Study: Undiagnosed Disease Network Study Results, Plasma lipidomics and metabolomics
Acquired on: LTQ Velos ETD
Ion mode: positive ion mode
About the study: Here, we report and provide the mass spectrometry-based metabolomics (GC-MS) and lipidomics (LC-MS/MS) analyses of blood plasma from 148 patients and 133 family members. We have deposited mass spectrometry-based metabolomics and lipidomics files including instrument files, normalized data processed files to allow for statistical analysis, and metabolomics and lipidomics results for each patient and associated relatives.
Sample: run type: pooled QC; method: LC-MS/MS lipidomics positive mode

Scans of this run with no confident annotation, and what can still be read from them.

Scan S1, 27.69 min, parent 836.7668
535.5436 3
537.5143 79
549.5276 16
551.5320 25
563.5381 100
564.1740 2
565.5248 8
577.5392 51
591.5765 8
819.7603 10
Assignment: Ion formula C52H102NO6+; adduct and structure open. This scan alone may not settle the call.

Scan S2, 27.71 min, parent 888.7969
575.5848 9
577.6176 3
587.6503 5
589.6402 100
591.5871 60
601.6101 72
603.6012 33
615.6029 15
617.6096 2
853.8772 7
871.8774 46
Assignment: Ion formula C56H106NO6+; adduct and structure open. This scan alone may not settle the call.

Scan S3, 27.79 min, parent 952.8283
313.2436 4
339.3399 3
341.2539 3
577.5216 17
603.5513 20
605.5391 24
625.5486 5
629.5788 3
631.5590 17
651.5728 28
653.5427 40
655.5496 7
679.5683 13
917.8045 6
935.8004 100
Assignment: Ion formula C61H110NO6+; adduct and structure open.

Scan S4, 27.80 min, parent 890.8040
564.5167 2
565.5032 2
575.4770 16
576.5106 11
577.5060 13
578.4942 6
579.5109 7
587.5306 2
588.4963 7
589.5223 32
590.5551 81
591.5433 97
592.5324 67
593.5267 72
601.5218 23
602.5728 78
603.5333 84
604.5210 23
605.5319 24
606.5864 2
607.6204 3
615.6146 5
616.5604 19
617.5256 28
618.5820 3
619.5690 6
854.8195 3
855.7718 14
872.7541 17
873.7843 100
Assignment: Best ion formula, uncertain: C56H106NO6+. What was isolated is the M+2 isotope of that ion.

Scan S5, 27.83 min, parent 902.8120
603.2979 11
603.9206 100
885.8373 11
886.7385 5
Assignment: Ion formula C57H108NO6+; adduct and structure open. Some main peaks are unassigned, so the spectrum may be mixed.

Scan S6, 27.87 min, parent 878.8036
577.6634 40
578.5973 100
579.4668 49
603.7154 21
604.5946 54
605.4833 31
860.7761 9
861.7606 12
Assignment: Best ion formula, uncertain: C55H106NO6+. What was isolated is the M+2 isotope of that ion.

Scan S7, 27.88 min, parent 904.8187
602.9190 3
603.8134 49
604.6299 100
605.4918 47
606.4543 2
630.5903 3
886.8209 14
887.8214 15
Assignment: Best ion formula, uncertain: C57H108NO6+. What was isolated is the M+2 isotope of that ion.

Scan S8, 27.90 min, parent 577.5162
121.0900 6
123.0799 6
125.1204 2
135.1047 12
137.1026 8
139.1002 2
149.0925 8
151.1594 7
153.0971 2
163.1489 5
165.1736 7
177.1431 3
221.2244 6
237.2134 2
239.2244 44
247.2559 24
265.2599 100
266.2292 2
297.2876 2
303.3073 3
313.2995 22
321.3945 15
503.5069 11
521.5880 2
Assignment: Ion formula C37H69O4+; adduct and structure open. This scan alone may not settle the call. Some main peaks are unassigned, so the spectrum may be mixed.
